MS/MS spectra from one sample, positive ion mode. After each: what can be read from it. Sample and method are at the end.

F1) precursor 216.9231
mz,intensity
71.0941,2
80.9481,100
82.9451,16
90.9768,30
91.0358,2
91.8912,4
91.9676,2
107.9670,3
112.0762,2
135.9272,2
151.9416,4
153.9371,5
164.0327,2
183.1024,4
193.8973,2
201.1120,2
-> Reads as salt cluster ion (C2O2ClF3Na3+). Estimated probability 0.97. RT = 420 s

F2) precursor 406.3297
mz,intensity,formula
57.0704,5,C4H9+
59.0497,2,
69.0704,2,
71.0860,6,C5H11+
85.1013,3,C6H13+
87.0442,2,
89.0598,27,
90.9768,3,
91.8906,1,
95.0858,1,
97.0649,2,
97.1012,1,
99.0442,1,
107.0703,1,
113.0599,2,
123.0808,2,
123.1169,1,
133.0863,11,
149.0238,5,
151.0967,2,
165.0184,2,
169.0858,1,
175.0966,1,
177.1124,3,
184.8896,1,
184.9365,1,
195.1234,32,
256.9146,1,
275.1294,1,
283.2633,4,C18H35O2+
360.3004,2,
360.3240,80,C22H43NNaO+ loss of CH2O2
360.3475,2,
361.3277,23,
401.8444,1,
406.3293,100,C23H45NNaO3+ precursor
-> Ion C23H45NNaO3+, likely [M+Na]+ of C23H45NO3; structure open. Another ion of the same compound would help confirm this. Estimated probability 0.89. RT = 422 s

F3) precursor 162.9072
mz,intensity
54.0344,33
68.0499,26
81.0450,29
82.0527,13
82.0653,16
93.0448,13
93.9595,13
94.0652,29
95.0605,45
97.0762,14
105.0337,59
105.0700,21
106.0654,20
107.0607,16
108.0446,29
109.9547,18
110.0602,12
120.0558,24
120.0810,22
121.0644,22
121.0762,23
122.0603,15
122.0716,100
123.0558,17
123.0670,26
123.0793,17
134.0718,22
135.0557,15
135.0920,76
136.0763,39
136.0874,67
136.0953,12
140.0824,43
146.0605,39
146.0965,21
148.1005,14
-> Formula: undetermined. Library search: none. RT = 423 s

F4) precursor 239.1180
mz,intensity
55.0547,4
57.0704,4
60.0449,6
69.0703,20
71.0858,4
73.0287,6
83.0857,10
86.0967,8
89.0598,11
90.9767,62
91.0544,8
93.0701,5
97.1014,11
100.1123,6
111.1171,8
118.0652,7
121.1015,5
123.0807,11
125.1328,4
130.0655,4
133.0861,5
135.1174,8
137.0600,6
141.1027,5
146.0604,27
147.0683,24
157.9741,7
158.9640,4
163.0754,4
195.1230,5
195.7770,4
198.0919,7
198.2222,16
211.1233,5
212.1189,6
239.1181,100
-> Ion formula probably C15H15N2O+. This spectrum alone may not be enough to confirm it. RT = 423 s

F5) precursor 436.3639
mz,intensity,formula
55.0547,4,
57.0704,9,C4H9+
59.0497,5,C3H7O+
69.0703,6,C5H9+
71.0859,7,C5H11+
73.0288,65,C3H5O2+
80.9479,3,
81.0700,5,C6H9+
85.1015,7,C6H13+
87.0442,6,C4H7O2+
88.0477,2,
89.0599,100,
90.9768,4,
95.0857,6,C7H11+
97.0649,5,C6H9O+
97.1013,4,
99.0444,3,
107.0705,3,
109.1014,5,C8H13+
121.1015,3,
127.1119,3,
133.0864,62,
138.8360,2,
145.1015,3,
145.9485,2,
149.0237,5,
150.0270,4,
151.0969,13,C6H15O4+
177.1127,12,
195.1234,87,C8H19O5+
196.1268,3,
205.1075,6,C9H17O5+
223.1182,19,C9H19O6+
239.1492,35,C10H23O6+
353.7365,3,
418.1700,3,
-> Ion C23H50NO6+, likely [M+NH4]+ of C23H46O6; structure open. Class: Carboxylic acids and derivatives. Estimated probability 0.87. RT = 424 s.
Possible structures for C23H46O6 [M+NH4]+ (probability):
- 21% CCCCCCCCCCCCCCOCCOCCOCCOCCOC=O (in silico)
- 79% not listed

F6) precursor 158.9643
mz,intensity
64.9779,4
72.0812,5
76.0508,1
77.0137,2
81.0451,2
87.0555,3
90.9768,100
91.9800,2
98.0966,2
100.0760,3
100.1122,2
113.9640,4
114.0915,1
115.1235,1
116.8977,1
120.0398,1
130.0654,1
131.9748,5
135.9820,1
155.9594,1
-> Reads as inorganic or metal-containing ion. Estimated probability 0.80. RT = 424 s

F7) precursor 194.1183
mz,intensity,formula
58.0657,18,C3H8N+
59.0497,5,C3H7O+
60.0450,9,C2H6NO+
70.0656,5,C4H8N+
71.0608,4,
72.0811,8,C4H10N+
73.0287,3,
81.0702,4,C6H9+
82.0655,4,
86.0966,7,C5H12N+
89.0599,40,
91.8908,5,
93.0700,11,C7H9+
101.0600,4,
107.0857,13,C8H11+ loss of C3H5NO2
109.1016,4,C8H13+ loss of C3H3NO2
112.0872,3,
113.0825,8,
131.9748,4,
133.0864,11,
135.0445,44,C8H7O2+ loss of C3H9N
135.0671,3,
135.1172,100,C10H15+ loss of CHNO2
136.0875,4,
136.1207,12,
137.0830,5,
149.0828,6,
152.1438,4,
153.1022,4,
153.1140,4,
154.1090,12,
155.0930,6,
167.1181,4,
167.1545,5,
178.1093,7,
194.1183,90,C11H16NO2+ precursor
-> Ion formula probably C11H16NO2+. This scan alone may not settle the call. Estimated probability 0.77. RT = 425 s.
Possible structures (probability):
- 24% (3-carboxyphenyl)methyl-trimethylazanium, C[N+](C)(C)Cc1cccc(C(=O)O)c1 as [M]+
- 13% (4-carboxyphenyl)methyl-trimethylazanium, C[N+](C)(C)Cc1ccc(C(=O)O)cc1 as [M]+
- 5% 1,3-Benzodioxolylbutanamine, CCC(N)Cc1ccc2c(c1)OCO2 as [M+H]+
- 58% not listed

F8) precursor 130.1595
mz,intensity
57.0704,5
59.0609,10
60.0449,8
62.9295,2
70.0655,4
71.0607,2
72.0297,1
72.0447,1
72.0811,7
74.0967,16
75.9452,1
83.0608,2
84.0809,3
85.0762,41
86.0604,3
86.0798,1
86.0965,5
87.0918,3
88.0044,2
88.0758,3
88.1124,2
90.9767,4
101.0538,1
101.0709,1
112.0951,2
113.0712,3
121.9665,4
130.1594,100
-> Ion formula C8H20N+; adduct and structure open. RT = 426 s

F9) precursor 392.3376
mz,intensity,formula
57.0705,9,C4H9+
67.0548,2,
69.0704,3,
69.9037,2,
71.0859,13,C5H11+
73.0287,100,C3H5O2+
74.0323,4,
81.0702,3,
87.0443,6,C4H7O2+
89.0599,40,
90.9769,3,
93.0702,2,
95.0859,6,C7H11+
97.0652,6,C6H9O+
99.0444,3,
107.0705,4,
109.1017,6,C8H13+
111.0809,3,
113.0600,5,C6H9O2+
115.0760,3,
123.1173,3,
133.0863,12,
147.1175,2,
149.0236,58,
150.0270,11,
151.0968,30,C6H15O4+
161.0814,6,C7H13O4+
167.0346,5,
171.9224,2,
179.0919,20,C7H15O5+
184.8898,5,
185.8026,2,
195.1232,26,C8H19O5+
-> Ion C21H46NO5+, likely [M+NH4]+ of C21H42O5; structure open. This scan alone may not settle the call. Estimated probability 0.70. RT = 427 s.
Possible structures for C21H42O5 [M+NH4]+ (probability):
- 11% CCCCCCCCCCCCCCOCCOCCOCCOC=O (in silico)
- 89% not listed

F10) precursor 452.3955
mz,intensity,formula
57.0705,9,C4H9+
69.0703,7,C5H9+
71.0859,13,C5H11+
72.0893,4,
73.0652,4,C4H9O+
80.9481,6,
83.0858,7,C6H11+
85.0650,4,
85.1015,5,C6H13+
87.0442,13,C4H7O2+
89.0599,100,
90.0633,3,
90.9768,12,
95.0858,8,C7H11+
97.0652,4,C6H9O+
99.0807,3,
107.0705,5,C4H11O3+
109.1014,3,
123.1171,4,C9H15+
133.0863,81,
134.0897,5,
141.1276,5,C9H17O+
145.9426,4,
148.0134,4,
149.0239,24,
151.0968,11,C6H15O4+
159.9329,3,
177.1127,9,
187.0372,45,
195.1240,4,C8H19O5+
239.1492,77,C10H23O6+
240.1528,10,
257.3040,3,
384.7821,4,
405.4509,4,
408.1427,3,
-> Ion C24H54NO6+, likely [M+NH4]+ of C24H50O6; structure open. Class: Organooxygen compounds. Estimated probability 0.90. RT = 429 s.
Possible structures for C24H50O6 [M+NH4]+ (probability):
- 30% CCCCCCCCCCCCCCOCCOCCOCCOCCOCCO
- 6% CCCCCCCCCCCCC(C)OCCOCCOCCOCCOCCO (in silico)
- 3% CCCCCCCCCCCC(CC)OCCOCCOCCOCCOCCO (in silico)
- 61% not listed

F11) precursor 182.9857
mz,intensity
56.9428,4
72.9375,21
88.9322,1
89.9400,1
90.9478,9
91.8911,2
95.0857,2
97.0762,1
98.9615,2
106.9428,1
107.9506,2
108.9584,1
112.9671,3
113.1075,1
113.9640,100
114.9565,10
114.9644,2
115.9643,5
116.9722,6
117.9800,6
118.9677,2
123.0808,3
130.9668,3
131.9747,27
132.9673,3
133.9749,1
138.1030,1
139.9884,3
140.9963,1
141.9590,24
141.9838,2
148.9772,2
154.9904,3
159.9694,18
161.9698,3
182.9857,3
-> Reads as inorganic or metal-containing ion. Estimated probability 0.80. RT = 430 s

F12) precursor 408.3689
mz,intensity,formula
54.0545,3,
57.0704,9,C4H9+
67.0546,4,C5H7+
69.0703,6,C5H9+
71.0859,5,C5H11+
81.0700,5,C6H9+
83.0858,5,C6H11+
85.1014,5,C6H13+
87.0441,6,C4H7O2+
89.0599,100,
90.0632,8,
90.9768,10,
91.8902,4,
91.8926,6,
93.0699,5,C7H9+
95.0856,9,C7H11+
97.0649,6,C6H9O+
98.9194,3,
99.0443,5,C5H7O2+
107.0704,4,C4H11O3+
109.0651,5,C7H9O+
109.1016,7,C8H13+
115.0757,3,
121.1014,5,C9H13+
123.0805,7,
133.0863,51,
149.0236,5,
149.1328,4,
177.1124,7,
178.7866,4,
195.1234,86,C8H19O5+
196.1267,10,
279.0787,4,
391.9785,4,
399.1012,4,
408.3630,6,
-> Ion C22H50NO5+, likely [M+NH4]+ of C22H46O5; structure open. Class: Organooxygen compounds. Estimated probability 0.79. RT = 433 s.
Possible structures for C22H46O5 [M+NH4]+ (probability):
- 29% 2-[2-[2-(2-tetradecoxyethoxy)ethoxy]ethoxy]ethanol, CCCCCCCCCCCCCCOCCOCCOCCOCCO
- 3% CCCCCCCCCCCCC(C)OCCOCCOCCOCCO (in silico)
- 68% not listed

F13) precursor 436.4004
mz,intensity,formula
57.0341,10,C3H5O+
57.0704,87,C4H9+
58.0737,5,
59.0497,100,C3H7O+
69.0702,9,C5H9+
71.0859,99,C5H11+
81.0701,9,C6H9+
83.0857,9,C6H11+
85.1013,62,C6H13+
89.0599,69,
90.9766,5,
91.8920,4,
95.0856,6,C7H11+
97.0650,5,C6H9O+
97.1013,12,C7H13+
99.0443,8,C5H7O2+
99.1170,12,C7H15+
101.0964,10,C6H13O+
103.0756,5,C5H11O2+
109.1013,6,C8H13+
111.1170,7,C8H15+
113.0598,6,C6H9O2+
113.1326,5,C8H17+
117.0912,22,C6H13O2+
121.1016,5,C9H13+
123.0809,6,
127.1484,7,C9H19+
133.0863,47,
195.1233,10,C8H19O5+
210.8233,5,
239.1491,49,
239.1829,4,
262.2598,5,
285.2792,9,
353.1629,4,
419.3730,11,C24H51O5+ loss of NH3
-> [M+NH4]+ of C24H50O5; a weak lead is CCCCCCCCCCCCOCC(C)OCC(C)OCC(C)OCC(C)O or something close to it. Class: Organooxygen compounds. Estimated probability 0.54. RT = 433 s.
Possible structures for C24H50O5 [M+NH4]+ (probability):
- 54% CCCCCCCCCCCCOCC(C)OCC(C)OCC(C)OCC(C)O
- 21% 2-[2-[2-(2-dodecoxypropoxy)propoxy]propoxy]propan-1-ol, CCCCCCCCCCCCOC(C)COC(C)COC(C)COC(C)CO
- 25% not listed

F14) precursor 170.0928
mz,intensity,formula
56.0501,7,C3H6N+
58.0657,5,C3H8N+
59.0609,37,C2H7N2+
60.0448,5,C2H6NO+
71.0608,6,C3H7N2+ loss of C4H5NO2
72.0447,14,C3H6NO+ loss of C4H6N2O
72.0812,16,C4H10N+ loss of C3H2N2O2
83.0605,31,C4H7N2+ loss of C3H5NO2
84.0447,10,C4H6NO+ loss of C3H6N2O
85.0762,8,C4H9N2+ loss of C3H3NO2
86.0965,8,C5H12N+ loss of C2N2O2
89.0710,32,C3H9N2O+ loss of C4H3NO
97.0761,7,C5H9N2+ loss of C2H3NO2
98.0715,15,C4H8N3+ loss of C3H4O2
99.0556,6,C4H7N2O+ loss of C3H5NO
99.0920,8,C5H11N2+ loss of C2HNO2
100.0504,5,C3H6N3O+ loss of C4H6O
100.0871,9,C4H10N3+ loss of C3H2O2
100.1122,100,
101.0713,5,C4H9N2O+ loss of C3H3NO
109.0649,4,
110.0714,19,C5H8N3+ loss of C2H4O2
111.0552,4,C5H7N2O+ loss of C2H5NO
111.0804,5,
111.0919,38,C6H11N2+ loss of CHNO2
112.0873,7,C5H10N3+ loss of C2H2O2
113.1075,12,
124.0873,63,C6H10N3+ loss of CH2O2
125.0715,10,C6H9N2O+ loss of CH3NO
125.0910,4,
125.0969,4,
126.1031,10,C6H12N3+ loss of CO2
127.0871,5,C6H11N2O+ loss of HNCO
130.0616,7,C4H8N3O2+ loss of C3H4
142.0979,9,C6H12N3O+ loss of CO
154.1341,12,
-> Ion C7H12N3O2+, likely [M+H]+ of C7H11N3O2; structure open. Estimated probability 0.77. RT = 439 s.
Possible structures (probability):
- 6% 1-Methyl-L-histidine, Cn1cnc(CC(N)C(=O)O)c1 as [M+H]+
- 6% 3-methylhistidine, C[n+]1c[nH]cc1CC(N)C(=O)O as [M+H]+
- 4% 2-(1H-imidazol-5-ylmethylamino)propanoic acid, CC(NCc1cnc[nH]1)C(=O)O as [M+H]+
- 84% not listed

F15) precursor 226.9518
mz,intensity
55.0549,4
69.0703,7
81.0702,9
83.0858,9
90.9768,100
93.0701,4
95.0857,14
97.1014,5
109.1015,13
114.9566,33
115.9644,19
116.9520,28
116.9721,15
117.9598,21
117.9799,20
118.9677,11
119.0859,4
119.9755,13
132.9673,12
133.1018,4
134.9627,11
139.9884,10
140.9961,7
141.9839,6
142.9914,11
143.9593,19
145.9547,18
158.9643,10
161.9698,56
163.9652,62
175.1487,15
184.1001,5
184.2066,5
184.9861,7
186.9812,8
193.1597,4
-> Reads as inorganic or metal-containing ion. Estimated probability 0.80. RT = 441 s

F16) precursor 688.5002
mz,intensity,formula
55.0548,10,C4H7+
57.0704,7,C4H9+
67.0546,8,C5H7+
69.0339,3,
69.0703,5,C5H9+
71.0859,7,C5H11+
79.0545,4,
81.0701,8,C6H9+
83.0857,14,C6H11+
85.1014,4,
93.0700,4,
95.0857,7,C7H11+
97.1013,45,C7H13+
98.1047,3,
107.0857,9,C8H11+
109.1014,7,C8H13+
111.0807,2,
123.1170,2,
125.0964,56,C8H13O+
126.0996,4,
135.0809,5,C9H11O+
143.1071,2,
153.0911,6,C9H13O2+
171.1019,19,C9H15O3+
189.1126,41,C9H17O4+
190.1161,3,
227.1281,100,C12H19O4+
228.1314,13,
245.1386,6,C12H21O5+
313.2746,2,
397.2225,30,
398.2262,7,
415.2330,23,C21H35O8+
416.2368,5,
483.3684,16,C28H51O6+
484.3721,5,
-> Ion formula probably C37H70NO10+. RT = 442 s

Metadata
Acquired on: Q Exactive
Run type: blank
Dataset: U19 T1000 Serum Untargeted Metabolomics
Keywords: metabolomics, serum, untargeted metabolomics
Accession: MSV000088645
